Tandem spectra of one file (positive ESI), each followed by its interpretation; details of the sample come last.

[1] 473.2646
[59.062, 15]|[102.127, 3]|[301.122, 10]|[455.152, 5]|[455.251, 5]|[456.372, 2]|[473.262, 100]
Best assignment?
Mass differences fit H2O to 455.251. Low-mass fragments fit 102.127 C6H16N+. RT = 1.1 min

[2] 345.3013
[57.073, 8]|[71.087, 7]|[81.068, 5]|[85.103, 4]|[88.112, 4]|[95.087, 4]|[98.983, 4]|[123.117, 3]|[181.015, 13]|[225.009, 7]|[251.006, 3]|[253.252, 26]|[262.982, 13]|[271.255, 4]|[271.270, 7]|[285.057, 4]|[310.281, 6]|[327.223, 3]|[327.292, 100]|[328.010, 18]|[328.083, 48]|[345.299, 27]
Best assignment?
Mass differences fit H2O to 327.292. Low-mass fragments fit 71.087 C5H11+. RT = 3.2 min

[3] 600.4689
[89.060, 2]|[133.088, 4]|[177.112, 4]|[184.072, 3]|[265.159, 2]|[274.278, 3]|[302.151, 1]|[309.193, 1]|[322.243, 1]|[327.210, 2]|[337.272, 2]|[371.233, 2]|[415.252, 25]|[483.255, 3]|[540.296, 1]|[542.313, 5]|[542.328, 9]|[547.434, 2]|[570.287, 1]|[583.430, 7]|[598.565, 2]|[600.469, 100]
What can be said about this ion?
[M+NH4]+ of C30H62O10; a weak lead is Polidocanol, CCCCCCCCCCCCOCCOCCOCCOCCOCCOCCOCCOCCOCCO or something close to it. Class: Organooxygen compounds. Estimated probability 0.58. RT = 1.1 min.
Annotated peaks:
  89.060 = C4H9O2+
  177.112 = C8H17O4+
  265.159 = C19H21O+
  309.193 = C14H29O7+
  415.252 = C18H39O10+
  600.469 = C30H66NO10+ (precursor)
Chance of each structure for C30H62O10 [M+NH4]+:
  0.58 Polidocanol, CCCCCCCCCCCCOCCOCCOCCOCCOCCOCCOCCOCCOCCO
  0.42 not listed

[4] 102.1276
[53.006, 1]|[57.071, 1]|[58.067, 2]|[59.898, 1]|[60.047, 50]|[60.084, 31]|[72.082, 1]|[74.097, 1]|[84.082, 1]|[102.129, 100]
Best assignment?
Best ion formula, uncertain: C6H16N+. RT = 2.7 min

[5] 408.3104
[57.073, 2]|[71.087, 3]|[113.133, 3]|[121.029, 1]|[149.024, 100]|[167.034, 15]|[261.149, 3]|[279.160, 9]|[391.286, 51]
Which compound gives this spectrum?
C24H42NO4+; most likely C24H38O4 as [M+NH4]+. No structure assigned. Estimated probability 0.87. RT = 3.6 min.
Annotated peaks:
  149.024 = C8H5O3+
  167.034 = C8H7O4+
  279.160 = C16H23O4+
  391.286 = C24H39O4+ (loss of NH3)
Chance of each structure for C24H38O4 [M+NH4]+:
  0.30 Bis(2-ethylhexyl) terephthalate, CCCCC(CC)COC(=O)c1ccc(C(=O)OCC(CC)CCCC)cc1
  0.09 bis(2-ethylhexyl) benzene-1,3-dicarboxylate, CCCCC(CC)COC(=O)c1cccc(C(=O)OCC(CC)CCCC)c1
  0.06 dioctyl benzene-1,4-dicarboxylate, CCCCCCCCOC(=O)c1ccc(C(=O)OCCCCCCCC)cc1
  0.04 bis(6-methylheptyl) benzene-1,3-dicarboxylate, CC(C)CCCCCOC(=O)c1cccc(C(=O)OCCCCCC(C)C)c1
  0.04 dioctyl benzene-1,3-dicarboxylate, CCCCCCCCOC(=O)c1cccc(C(=O)OCCCCCCCC)c1
  0.47 not listed

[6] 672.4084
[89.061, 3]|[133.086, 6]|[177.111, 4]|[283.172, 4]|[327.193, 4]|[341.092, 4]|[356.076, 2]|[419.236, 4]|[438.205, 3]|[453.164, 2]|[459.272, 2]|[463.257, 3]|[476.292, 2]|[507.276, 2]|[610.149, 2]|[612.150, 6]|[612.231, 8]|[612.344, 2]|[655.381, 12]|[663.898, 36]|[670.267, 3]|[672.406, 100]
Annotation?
Mass differences fit NH3 to 655.381. Low-mass fragments fit 89.061 C4H9O2+. RT = 0.6 min

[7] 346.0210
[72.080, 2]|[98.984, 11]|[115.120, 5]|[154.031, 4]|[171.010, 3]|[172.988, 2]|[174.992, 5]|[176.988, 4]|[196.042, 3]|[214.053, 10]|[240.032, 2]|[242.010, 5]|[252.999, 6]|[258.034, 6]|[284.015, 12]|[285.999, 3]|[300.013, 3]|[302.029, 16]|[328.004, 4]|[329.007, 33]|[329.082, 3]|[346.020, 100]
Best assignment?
Mass differences fit CO2 to 302.029. Low-mass fragments fit 72.080 C4H10N+. RT = 1.0 min

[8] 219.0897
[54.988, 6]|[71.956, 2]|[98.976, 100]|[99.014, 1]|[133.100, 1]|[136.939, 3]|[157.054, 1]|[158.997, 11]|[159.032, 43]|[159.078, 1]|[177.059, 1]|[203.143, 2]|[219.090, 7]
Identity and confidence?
Likely metal adduct ion. Estimated probability 0.71. RT = 0.8 min

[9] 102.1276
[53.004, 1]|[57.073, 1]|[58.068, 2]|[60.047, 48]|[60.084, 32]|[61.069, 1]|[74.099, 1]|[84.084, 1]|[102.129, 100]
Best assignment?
Best ion formula, uncertain: C6H16N+. RT = 0.9 min

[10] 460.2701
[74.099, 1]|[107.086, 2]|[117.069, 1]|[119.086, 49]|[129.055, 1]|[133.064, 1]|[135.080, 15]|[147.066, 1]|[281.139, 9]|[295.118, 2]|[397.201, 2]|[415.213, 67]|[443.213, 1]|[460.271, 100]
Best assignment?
Best ion formula, uncertain: C26H38NO6+. Estimated probability 0.59. RT = 0.6 min.
Annotated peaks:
  119.086 = C9H11+
  135.080 = C9H11O+
  281.139 = C15H21O5+
  415.213 = C24H31O6+ (loss of C2H7N)
  460.271 = C26H38NO6+ (precursor)

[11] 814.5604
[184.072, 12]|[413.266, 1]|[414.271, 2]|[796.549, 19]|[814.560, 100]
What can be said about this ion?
Probably PC 36:4;O2, C44H80NO10P, as [M+H]+. Estimated probability 0.73. RT = 3.6 min.
Annotated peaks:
  184.072 = C5H15NO4P+
  796.549 = C44H79NO9P+ (loss of H2O)
  814.560 = C44H81NO10P+ (precursor)

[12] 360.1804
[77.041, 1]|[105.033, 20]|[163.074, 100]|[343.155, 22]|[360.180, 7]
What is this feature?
[M+NH4]+ of C20H22O5; a weak lead is Di(propylene glycol) dibenzoate, CC(COCC(C)OC(=O)c1ccccc1)OC(=O)c1ccccc1 or something close to it. Estimated probability 0.58. RT = 1.0 min.
Annotated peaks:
  105.033 = C7H5O+
  163.074 = C10H11O2+
  343.155 = C20H23O5+ (loss of NH3)
  360.180 = C20H26NO5+ (precursor)
Chance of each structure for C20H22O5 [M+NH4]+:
  0.40 Di(propylene glycol) dibenzoate, CC(COCC(C)OC(=O)c1ccccc1)OC(=O)c1ccccc1
  0.08 3-(3-benzoyloxypropoxy)propyl benzoate, O=C(OCCCOCCCOC(=O)c1ccccc1)c1ccccc1
  0.04 2-(2-benzoyloxypropoxy)propyl benzoate, CC(COC(=O)c1ccccc1)OCC(C)OC(=O)c1ccccc1
  0.03 2-(1-benzoyloxypropan-2-yloxy)propyl benzoate, CC(COC(=O)c1ccccc1)OC(C)COC(=O)c1ccccc1
  0.45 not listed

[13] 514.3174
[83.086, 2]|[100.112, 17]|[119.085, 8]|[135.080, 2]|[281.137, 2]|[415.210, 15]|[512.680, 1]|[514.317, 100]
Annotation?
Candidate ion formulas, none certain: C30H44NO6+, score 0.52. Under C30H44NO6+: main product ions: 415.210 C24H31O6+, 281.137 C15H21O5+, 135.080 C9H11O+, 119.085 C9H11+, 100.112 C6H14N+, 83.086 C6H11+. RT = 0.6 min

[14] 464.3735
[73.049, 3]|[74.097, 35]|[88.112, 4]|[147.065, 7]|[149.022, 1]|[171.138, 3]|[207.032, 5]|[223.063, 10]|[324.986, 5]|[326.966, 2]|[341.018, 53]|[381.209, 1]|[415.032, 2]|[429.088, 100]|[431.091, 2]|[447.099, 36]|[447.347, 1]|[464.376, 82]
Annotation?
Likely siloxane background ion. Estimated probability 0.95. RT = 3.5 min

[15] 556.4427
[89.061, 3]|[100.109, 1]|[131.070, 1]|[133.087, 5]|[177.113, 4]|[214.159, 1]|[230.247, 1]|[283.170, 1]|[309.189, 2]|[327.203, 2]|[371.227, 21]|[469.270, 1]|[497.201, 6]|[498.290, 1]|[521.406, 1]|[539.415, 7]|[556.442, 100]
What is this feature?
[M+NH4]+ of C28H58O9; a weak lead is Octaethylene glycol monododecyl ether, CCCCCCCCCCCCOCCOCCOCCOCCOCCOCCOCCOCCO or something close to it. Class: Organooxygen compounds. Estimated probability 0.69. RT = 1.0 min.
Annotated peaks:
  89.061 = C4H9O2+
  131.070 = C6H11O3+
  133.087 = C6H13O3+
  177.113 = C8H17O4+
  214.159 = C15H20N+
  230.247 = C14H32NO+
  327.203 = C14H31O8+
  371.227 = C16H35O9+
  521.406 = C28H57O8+ (loss of H2O + NH3)
  539.415 = C28H59O9+ (loss of NH3)
  556.442 = C28H62NO9+ (precursor)
Chance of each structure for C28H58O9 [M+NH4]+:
  0.69 Octaethylene glycol monododecyl ether, CCCCCCCCCCCCOCCOCCOCCOCCOCCOCCOCCOCCO
  0.31 not listed

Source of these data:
Species: Rattus norvegicus
Sample: material: plasma; method: RP LC-QTOF
Title: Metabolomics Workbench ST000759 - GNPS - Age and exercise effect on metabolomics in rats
